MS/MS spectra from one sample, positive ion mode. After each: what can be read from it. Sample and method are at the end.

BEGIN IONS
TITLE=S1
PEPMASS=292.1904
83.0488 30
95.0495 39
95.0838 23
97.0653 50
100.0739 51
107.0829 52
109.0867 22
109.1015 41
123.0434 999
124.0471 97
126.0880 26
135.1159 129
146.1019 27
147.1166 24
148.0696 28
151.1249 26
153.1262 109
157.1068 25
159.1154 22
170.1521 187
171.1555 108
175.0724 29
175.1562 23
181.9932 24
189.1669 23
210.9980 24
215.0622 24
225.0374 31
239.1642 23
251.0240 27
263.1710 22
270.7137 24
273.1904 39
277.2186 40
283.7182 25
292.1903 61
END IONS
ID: By mass alone: 135.1159 C10H15+. Candidate ion formulas, none certain: C17H26NO3+ (46% of fragment height). The first would be C17H25NO3 as [M+H]+. Eluted at 3.5 min.

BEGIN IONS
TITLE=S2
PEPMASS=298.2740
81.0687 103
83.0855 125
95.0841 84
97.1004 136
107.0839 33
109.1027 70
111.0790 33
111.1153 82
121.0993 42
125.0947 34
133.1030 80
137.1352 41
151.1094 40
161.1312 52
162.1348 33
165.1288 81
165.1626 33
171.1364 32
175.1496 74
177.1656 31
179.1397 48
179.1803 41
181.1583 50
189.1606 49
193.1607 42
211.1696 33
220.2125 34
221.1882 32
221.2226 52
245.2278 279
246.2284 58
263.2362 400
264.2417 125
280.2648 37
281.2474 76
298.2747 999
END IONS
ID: Mass differences fit NH3 to 281.2474, H2O + NH3 to 263.2362. Ion formula probably C18H36NO2+. This scan alone may not settle the call. Eluted at 3.5 min.

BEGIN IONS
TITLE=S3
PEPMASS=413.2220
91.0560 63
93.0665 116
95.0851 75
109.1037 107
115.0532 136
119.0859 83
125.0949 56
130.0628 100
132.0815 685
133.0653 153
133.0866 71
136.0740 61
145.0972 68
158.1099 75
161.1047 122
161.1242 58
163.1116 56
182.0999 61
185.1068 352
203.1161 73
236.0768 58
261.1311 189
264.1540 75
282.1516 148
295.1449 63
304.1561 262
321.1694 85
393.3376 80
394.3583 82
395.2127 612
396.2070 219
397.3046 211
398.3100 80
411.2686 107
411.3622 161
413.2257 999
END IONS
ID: Mass differences fit H2O to 395.2127. By mass alone: 132.0815 C9H10N+, 119.0859 C9H11+, 95.0851 C7H11+. Candidate ion formulas, none certain: C19H33N4O4S+ (70% of fragment height). Eluted at 3.7 min.

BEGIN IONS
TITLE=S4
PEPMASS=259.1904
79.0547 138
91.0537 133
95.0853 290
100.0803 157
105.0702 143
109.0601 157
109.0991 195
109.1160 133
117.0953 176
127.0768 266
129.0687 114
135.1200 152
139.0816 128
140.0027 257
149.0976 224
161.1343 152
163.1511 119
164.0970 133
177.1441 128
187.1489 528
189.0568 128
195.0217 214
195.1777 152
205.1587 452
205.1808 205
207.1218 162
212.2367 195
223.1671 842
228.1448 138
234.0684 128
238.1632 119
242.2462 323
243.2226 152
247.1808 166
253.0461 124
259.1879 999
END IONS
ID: Mass differences fit 3 H2O to 205.1587. Ion formula probably C14H27O4+. Much of the strong signal is not assigned to this ion. Eluted at 3.6 min.

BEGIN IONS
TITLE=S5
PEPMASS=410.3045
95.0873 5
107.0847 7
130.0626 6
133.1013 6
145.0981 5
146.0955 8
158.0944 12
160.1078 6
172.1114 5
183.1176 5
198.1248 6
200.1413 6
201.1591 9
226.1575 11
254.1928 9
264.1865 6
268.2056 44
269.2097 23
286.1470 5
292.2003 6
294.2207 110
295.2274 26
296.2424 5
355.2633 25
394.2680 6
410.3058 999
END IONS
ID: By mass alone: 146.0955 C10H12N+, 133.1013 C10H13+, 107.0847 C8H11+. Eluted at 3.6 min.

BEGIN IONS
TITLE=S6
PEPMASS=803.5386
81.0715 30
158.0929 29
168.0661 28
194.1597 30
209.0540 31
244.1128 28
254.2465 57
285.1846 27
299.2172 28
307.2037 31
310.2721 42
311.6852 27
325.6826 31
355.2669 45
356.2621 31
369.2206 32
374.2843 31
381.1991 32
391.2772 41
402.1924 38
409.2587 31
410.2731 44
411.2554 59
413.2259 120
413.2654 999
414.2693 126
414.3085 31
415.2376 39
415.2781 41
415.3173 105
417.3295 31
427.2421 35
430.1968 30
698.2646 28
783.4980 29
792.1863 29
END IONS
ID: Ion formula C48H76NaO8+; adduct and structure open. This scan alone may not settle the call. Confidence 0.93. Eluted at 3.7 min.

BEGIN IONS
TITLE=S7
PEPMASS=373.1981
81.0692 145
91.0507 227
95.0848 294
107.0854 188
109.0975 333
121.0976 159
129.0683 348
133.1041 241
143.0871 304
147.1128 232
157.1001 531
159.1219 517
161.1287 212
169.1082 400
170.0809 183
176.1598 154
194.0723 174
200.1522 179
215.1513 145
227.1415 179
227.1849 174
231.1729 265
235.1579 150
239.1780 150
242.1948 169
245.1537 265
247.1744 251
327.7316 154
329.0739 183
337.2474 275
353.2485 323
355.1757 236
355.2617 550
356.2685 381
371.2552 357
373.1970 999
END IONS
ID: Mass differences fit C6H10O4 to 227.1415. Likely formula C20H30O5 ([M+Na]+, ion C20H30NaO5+). Much of the strong signal is not assigned to this ion. Eluted at 3.4 min.

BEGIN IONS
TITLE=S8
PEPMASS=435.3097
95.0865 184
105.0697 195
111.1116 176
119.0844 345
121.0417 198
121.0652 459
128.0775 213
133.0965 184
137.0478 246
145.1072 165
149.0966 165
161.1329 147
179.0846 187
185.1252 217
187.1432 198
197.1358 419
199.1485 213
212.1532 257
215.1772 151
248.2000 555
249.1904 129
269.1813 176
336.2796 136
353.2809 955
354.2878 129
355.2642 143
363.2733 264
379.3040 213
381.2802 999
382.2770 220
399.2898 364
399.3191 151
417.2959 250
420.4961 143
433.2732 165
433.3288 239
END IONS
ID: Mass differences fit 2 H2O to 399.2898. Ion formula probably C26H43O5+. Eluted at 3.5 min.

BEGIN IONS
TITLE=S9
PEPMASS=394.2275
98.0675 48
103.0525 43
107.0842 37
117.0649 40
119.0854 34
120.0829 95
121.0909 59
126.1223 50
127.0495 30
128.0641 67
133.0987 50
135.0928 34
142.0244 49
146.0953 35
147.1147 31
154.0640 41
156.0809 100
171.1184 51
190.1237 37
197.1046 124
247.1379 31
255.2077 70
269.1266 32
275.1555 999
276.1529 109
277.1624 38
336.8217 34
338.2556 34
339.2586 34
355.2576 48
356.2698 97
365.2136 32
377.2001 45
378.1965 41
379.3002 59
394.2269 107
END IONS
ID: Ion formula probably C27H28N3+. Confidence 0.55. Eluted at 3.5 min.
Chance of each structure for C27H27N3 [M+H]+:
CN1N=C2C(=Cc3ccccc3)CN(Cc3ccccc3)CC2C1c1ccccc1 10%
CCc1ccc2c(c1)c1c(n2C=Cc2cccnc2)CCN(Cc2ccccc2)C1 7%
CCc1ccccc1CN1C=C2CN(Cc3ccccc3)CC=C2c2cccnc21 5%
CCc1cccc(CN2C=C3CN(Cc4ccccc4)CC=C3c3cccnc32)c1 4%
CCc1ccc(CN2C=C3CN(Cc4ccccc4)CC=C3c3cccnc32)cc1 3%
something else 71%

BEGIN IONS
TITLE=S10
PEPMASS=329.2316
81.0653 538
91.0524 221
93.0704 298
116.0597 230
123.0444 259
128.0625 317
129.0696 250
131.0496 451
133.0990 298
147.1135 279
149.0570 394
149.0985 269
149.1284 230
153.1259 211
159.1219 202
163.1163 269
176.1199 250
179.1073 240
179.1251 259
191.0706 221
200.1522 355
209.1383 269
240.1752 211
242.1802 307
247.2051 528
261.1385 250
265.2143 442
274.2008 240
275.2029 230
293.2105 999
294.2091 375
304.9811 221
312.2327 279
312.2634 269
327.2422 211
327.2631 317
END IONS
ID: Mass differences fit 2 H2O to 293.2105, CH2O2 + H2O to 265.2143. Ion formula probably C18H33O5+. Much of the strong signal is not assigned to this ion. Eluted at 3.7 min.

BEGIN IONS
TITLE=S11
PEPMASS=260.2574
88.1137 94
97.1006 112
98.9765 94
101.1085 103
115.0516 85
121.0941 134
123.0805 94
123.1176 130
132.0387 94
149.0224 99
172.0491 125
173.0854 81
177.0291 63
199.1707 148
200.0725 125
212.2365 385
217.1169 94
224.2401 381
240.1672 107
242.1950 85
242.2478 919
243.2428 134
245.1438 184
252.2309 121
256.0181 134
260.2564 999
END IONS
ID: Mass differences fit H2O to 242.2478. Ion formula probably C15H34NO2+. Eluted at 3.6 min.

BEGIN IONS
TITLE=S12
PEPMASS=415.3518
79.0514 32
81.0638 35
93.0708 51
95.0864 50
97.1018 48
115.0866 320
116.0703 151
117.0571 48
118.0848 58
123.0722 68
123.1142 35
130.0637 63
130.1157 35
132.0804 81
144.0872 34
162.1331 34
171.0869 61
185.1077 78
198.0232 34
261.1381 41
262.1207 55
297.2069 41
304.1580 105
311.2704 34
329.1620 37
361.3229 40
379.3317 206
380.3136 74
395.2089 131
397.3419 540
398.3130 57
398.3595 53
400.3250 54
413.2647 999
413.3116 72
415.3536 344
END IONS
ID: Mass differences fit H2O to 397.3419, 2 H2O to 379.3317. By mass alone: 132.0804 C9H10N+, 116.0703 C5H10NO2+, 115.0866 C5H11N2O+. Eluted at 3.7 min.

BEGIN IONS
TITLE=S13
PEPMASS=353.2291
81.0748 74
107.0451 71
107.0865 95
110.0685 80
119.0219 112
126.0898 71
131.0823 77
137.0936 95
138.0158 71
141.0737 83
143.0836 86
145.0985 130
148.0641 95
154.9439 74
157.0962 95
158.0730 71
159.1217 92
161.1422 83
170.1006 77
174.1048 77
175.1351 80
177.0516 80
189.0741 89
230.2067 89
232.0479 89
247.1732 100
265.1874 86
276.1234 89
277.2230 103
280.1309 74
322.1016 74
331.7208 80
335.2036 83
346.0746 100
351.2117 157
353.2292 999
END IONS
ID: Ion formula probably C20H33O5+. This scan alone may not settle the call. Eluted at 3.5 min.

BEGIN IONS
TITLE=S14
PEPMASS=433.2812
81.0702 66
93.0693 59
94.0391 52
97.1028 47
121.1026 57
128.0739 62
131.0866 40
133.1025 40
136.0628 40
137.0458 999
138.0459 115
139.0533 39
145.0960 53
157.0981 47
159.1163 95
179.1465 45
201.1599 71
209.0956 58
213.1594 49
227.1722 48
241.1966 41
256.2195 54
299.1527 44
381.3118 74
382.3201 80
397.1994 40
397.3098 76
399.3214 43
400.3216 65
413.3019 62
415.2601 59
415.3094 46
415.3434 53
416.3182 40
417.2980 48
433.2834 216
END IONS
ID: By mass alone: 159.1163 C12H15+, 93.0693 C7H9+, 81.0702 C6H9+. Eluted at 3.6 min.

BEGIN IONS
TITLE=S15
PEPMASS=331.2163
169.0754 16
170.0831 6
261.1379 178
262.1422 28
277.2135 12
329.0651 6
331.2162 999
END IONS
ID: Ion formula probably C23H27N2+. Confidence 0.67. Eluted at 3.5 min.

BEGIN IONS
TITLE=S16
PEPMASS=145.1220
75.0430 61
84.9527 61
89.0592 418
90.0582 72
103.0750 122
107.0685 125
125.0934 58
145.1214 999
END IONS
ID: Mass differences fit C3H6 to 103.0750, C4H8 to 89.0592. Likely formula C8H16O2 ([M+H]+, ion C8H17O2+). This scan alone may not settle the call. Confidence 0.87. Eluted at 3.5 min.
Chance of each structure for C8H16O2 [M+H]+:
octanoate, CCCCCCCC(=O)O 19%
6-Methylheptanoic acid, CC(C)CCCCC(=O)O 4%
Methyl heptanoate, CCCCCCC(=O)OC 3%
something else 74%

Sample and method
Sample origin: Homo sapiens
Instrument: maXis
Study design: Fecal samples from a twin cohort were analysed by untargeted LC-MS to find non-invasive biomarkers of disease severity in non-alcoholic fatty liver disease. Healthy participants are compared with people with liver cirrhosis.
This injection: extract: methanol-water (1:1); method: reverse phase C18, ESI positive, maXis II; material: feces; clinical group: healthy
Title: twin study
